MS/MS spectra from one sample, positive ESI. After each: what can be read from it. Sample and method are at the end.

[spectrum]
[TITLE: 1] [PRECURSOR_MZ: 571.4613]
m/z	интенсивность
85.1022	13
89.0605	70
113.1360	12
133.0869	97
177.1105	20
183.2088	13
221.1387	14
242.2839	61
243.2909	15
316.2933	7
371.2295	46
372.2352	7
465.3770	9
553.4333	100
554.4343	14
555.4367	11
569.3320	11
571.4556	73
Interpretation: Low-mass fragments fit 89.0605 C4H9O2+. Often a marker: 89.0605 (polyethylene glycol unit); isomers are possible. tR 402 s.

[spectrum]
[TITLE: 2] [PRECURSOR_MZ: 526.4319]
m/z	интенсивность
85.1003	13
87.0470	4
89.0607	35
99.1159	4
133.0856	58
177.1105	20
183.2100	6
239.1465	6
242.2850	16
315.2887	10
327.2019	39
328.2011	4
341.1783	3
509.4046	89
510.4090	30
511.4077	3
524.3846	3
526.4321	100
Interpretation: Ion formula probably C27H60NO8+. Another ion of the same compound would help confirm this. Estimated probability 0.82. tR 403 s.
Peak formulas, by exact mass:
526.4321: C27H60NO8+ (precursor)
509.4046: C27H57O8+ (loss of NH3)
327.2019: C14H31O8+ (loss of C13H29N)
242.2850: C16H36N+
183.2100: C13H27+
99.1159: C7H15+
85.1003: C6H13+

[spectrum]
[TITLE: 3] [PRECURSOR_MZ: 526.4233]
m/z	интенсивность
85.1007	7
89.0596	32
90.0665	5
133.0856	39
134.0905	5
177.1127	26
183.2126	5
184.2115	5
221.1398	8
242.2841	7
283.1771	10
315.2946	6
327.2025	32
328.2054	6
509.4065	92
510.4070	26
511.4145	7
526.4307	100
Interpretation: Low-mass fragments fit 89.0596 C4H9O2+, 85.1007 C6H13+. Often a marker: 89.0596 (polyethylene glycol unit); isomers are possible. tR 405 s.

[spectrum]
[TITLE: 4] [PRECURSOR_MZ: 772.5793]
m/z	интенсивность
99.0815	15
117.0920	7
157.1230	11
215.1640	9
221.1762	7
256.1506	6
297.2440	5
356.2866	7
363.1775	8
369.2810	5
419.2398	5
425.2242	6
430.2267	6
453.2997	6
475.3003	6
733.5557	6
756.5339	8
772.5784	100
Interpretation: Ion formula probably C39H82NO13+. Another ion of the same compound would help confirm this. tR 407 s.

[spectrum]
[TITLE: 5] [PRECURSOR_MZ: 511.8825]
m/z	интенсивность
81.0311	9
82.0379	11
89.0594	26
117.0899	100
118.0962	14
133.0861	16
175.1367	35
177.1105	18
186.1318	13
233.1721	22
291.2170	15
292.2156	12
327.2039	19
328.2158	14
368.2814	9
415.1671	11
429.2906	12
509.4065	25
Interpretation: Low-mass fragments fit 133.0861 C6H13O3+, 89.0594 C4H9O2+. Often a marker: 133.0861 (polyethylene glycol unit), 89.0594 (polyethylene glycol unit); isomers are possible. tR 408 s.

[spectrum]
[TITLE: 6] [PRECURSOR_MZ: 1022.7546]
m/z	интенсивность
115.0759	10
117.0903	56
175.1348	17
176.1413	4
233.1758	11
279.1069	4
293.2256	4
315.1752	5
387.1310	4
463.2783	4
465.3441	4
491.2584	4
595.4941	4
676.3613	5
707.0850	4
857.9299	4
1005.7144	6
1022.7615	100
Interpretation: Ion formula probably C51H108NO18+. This scan alone may not settle the call. Estimated probability 0.78. tR 410 s.
Peak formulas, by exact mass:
1022.7615: C51H108NO18+ (precursor)
315.1752: C23H23O+
293.2256: C22H29+
279.1069: C11H19O8+
233.1758: C15H23NO+•
175.1348: C12H17N+•
117.0903: C6H13O2+
115.0759: C6H11O2+

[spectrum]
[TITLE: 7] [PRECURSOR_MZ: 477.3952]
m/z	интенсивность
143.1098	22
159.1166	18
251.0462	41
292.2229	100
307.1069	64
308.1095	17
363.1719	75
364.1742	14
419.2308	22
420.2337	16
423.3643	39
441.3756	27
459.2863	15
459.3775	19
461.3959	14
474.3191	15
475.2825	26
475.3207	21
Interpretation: Ion formula probably C30H53O4+. Much of the strong signal is not assigned to this ion. tR 414 s.

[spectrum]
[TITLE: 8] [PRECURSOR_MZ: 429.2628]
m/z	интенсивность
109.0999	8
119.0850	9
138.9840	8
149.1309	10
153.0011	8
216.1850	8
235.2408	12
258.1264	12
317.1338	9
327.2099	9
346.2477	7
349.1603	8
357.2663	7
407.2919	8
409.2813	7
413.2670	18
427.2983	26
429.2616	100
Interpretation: Low-mass fragments fit 119.0850 C9H11+. tR 416 s.

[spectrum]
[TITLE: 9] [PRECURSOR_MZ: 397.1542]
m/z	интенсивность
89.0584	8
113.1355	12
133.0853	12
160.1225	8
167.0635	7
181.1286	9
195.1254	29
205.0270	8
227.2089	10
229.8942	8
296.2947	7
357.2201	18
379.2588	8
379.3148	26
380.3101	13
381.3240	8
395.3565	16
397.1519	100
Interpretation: No confident match or formula. tR 417 s.

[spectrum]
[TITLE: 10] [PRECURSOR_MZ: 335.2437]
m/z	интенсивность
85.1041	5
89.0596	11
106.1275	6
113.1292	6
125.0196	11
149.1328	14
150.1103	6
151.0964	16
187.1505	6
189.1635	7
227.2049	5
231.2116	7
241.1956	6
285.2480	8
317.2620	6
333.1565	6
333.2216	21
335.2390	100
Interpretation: Low-mass fragments fit 89.0596 C4H9O2+. Often a marker: 89.0596 (polyethylene glycol unit); isomers are possible. tR 418 s.

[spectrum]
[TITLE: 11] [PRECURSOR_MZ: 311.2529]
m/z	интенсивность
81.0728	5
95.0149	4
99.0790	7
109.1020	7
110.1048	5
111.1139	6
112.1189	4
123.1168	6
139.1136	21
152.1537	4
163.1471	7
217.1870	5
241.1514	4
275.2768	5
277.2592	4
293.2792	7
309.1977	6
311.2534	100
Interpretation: Precursor loses HCl to 275.2768. Low-mass fragments fit 123.1168 C9H15+, 109.1020 C8H13+. tR 421 s.

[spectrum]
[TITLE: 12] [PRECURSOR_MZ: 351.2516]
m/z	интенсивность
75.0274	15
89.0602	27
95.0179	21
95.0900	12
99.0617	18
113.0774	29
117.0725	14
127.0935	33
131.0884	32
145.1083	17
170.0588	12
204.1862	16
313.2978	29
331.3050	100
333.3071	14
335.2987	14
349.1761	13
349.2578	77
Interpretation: Low-mass fragments fit 89.0602 C4H9O2+. Often a marker: 89.0602 (polyethylene glycol unit); isomers are possible. tR 426 s.

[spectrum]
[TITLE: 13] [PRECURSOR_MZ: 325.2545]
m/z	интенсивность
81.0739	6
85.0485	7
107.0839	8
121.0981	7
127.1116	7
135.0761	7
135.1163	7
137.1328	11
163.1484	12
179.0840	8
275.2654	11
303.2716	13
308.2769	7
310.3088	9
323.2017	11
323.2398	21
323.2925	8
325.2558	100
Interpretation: Low-mass fragments fit 163.1484 C12H19+, 137.1328 C10H17+, 135.1163 C10H15+. tR 428 s.

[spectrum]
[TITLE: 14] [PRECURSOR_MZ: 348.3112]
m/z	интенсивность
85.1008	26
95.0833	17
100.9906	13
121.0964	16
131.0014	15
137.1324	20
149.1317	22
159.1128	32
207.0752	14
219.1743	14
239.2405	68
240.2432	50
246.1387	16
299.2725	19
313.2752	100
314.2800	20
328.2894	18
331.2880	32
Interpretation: Composition C19H42NO4+; not identified further. tR 431 s.

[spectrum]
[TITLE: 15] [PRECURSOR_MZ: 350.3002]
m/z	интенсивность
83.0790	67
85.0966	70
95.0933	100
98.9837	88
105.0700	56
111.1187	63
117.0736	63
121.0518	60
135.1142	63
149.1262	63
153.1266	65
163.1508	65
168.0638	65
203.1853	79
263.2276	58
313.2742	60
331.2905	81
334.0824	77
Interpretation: Ion formula probably C20H41NNaO2+. Another ion of the same compound would help confirm this. tR 446 s.

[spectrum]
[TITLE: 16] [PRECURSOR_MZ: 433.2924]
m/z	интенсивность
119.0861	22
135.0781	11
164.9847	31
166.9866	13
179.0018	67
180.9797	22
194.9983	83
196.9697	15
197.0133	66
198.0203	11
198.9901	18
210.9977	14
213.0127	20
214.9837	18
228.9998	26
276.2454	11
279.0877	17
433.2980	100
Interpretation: Low-mass fragments fit 119.0861 C9H11+. tR 463 s.

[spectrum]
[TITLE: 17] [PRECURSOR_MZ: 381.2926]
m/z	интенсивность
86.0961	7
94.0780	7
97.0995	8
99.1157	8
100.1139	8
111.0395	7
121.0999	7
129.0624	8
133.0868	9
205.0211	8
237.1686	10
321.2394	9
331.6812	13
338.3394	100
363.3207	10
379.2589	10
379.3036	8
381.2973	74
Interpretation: Low-mass fragments fit 99.1157 C7H15+, 86.0961 C5H12N+. tR 465 s.

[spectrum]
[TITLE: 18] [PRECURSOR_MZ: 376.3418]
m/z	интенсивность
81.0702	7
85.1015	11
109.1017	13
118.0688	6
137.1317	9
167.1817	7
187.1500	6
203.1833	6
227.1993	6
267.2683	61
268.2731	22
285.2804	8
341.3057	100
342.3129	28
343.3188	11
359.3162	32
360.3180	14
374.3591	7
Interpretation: A weak lead: MG 18:0, C21H42O4, [M+NH4]+. Estimated probability 0.69. tR 467 s.
Peak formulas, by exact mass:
359.3162: C21H43O4+ (loss of NH3)
341.3057: C21H41O3+ (loss of H2O + NH3)
267.2683: C18H35O+ (loss of C3H11NO3)
137.1317: C10H17+
109.1017: C8H13+
85.1015: C6H13+
81.0702: C6H9+

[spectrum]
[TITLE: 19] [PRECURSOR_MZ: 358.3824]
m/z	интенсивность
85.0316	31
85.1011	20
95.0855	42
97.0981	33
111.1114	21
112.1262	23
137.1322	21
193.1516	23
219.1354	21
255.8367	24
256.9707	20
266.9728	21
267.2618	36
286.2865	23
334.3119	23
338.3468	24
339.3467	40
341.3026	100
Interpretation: Low-mass fragments fit 137.1322 C10H17+, 95.0855 C7H11+, 85.1011 C6H13+. tR 471 s.

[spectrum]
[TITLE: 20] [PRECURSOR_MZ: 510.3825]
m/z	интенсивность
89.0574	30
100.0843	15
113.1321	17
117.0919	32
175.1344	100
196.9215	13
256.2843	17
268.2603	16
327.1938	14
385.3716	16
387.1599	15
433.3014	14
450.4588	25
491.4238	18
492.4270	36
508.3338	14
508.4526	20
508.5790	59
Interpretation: Low-mass fragments fit 113.1321 C8H17+. tR 513 s.

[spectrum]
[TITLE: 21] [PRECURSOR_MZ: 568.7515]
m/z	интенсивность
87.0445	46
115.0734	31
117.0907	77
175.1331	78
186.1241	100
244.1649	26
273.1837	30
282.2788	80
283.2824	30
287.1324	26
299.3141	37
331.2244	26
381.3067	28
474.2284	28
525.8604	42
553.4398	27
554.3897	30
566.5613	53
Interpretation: Low-mass fragments fit 87.0445 C4H7O2+. tR 541 s.

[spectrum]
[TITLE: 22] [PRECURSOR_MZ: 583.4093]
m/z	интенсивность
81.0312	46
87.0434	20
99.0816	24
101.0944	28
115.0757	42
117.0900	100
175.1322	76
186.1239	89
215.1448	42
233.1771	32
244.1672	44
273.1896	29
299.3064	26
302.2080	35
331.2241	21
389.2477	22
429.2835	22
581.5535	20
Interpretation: Low-mass fragments fit 115.0757 C6H11O2+, 87.0434 C4H7O2+. tR 550 s.

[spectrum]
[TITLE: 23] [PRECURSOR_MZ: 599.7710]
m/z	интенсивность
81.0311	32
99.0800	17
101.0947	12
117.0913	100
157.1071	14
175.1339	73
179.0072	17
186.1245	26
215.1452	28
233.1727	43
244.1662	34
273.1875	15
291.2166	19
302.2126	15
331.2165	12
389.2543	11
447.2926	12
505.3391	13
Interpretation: Low-mass fragments fit 117.0913 C6H13O2+. tR 562 s.

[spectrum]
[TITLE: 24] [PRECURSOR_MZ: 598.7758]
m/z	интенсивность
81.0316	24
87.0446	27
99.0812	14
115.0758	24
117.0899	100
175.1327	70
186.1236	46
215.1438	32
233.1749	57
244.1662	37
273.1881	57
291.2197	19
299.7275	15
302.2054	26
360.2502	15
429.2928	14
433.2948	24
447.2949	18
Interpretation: Low-mass fragments fit 115.0758 C6H11O2+, 99.0812 C6H11O+, 87.0446 C4H7O2+. tR 563 s.

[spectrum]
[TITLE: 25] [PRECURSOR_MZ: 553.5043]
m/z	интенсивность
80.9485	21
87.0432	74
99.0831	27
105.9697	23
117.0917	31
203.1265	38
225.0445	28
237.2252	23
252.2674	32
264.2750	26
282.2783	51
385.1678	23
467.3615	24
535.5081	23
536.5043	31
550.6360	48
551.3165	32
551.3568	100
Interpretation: Low-mass fragments fit 117.0917 C6H13O2+, 87.0432 C4H7O2+. tR 573 s.

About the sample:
Acquired on: maXis
Study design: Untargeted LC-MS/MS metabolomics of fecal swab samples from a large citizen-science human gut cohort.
Run type: blank
Dataset: AmericanGut3K dataset
Tags: Fecal
